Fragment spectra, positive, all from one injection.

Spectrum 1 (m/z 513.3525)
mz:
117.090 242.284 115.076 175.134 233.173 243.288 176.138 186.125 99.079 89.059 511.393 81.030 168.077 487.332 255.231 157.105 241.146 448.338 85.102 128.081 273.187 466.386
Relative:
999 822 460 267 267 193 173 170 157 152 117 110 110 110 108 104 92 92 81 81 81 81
By mass alone: 128.081 C5H10N3O+, 115.076 C6H11O2+, 89.059 C4H9O2+, 85.102 C6H13+. Often a marker: 89.059 (polyethylene glycol unit); isomers are possible. No confident formula. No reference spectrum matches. Observed at 6.9 min.

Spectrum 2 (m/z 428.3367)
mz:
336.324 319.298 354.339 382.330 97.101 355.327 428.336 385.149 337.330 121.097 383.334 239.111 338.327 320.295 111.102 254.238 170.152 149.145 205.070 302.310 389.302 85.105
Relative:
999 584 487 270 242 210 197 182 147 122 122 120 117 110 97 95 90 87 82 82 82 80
Tentative composition C24H46NO5+. Estimated probability 0.84. Observed at 6.9 min.
Annotated peaks: 97.101 C7H13+; 170.152 C10H20NO+; 319.298 C22H39O+; 320.295 C21H38NO+; 336.324 C22H42NO+; 382.330 C23H44NO3+; 428.336 C24H46NO5+ (precursor)

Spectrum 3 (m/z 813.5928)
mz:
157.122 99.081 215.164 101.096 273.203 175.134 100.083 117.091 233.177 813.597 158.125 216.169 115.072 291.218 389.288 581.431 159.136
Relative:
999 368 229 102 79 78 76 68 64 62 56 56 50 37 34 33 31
By mass alone: 157.122 C9H17O2+, 117.091 C6H13O2+, 99.081 C6H11O+. No confident formula. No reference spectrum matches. Observed at 6.9 min.

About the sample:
Acquired on: maXis
Study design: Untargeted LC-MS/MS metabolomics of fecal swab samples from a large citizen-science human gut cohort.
Run type: blank
Title: AmericanGut3K dataset
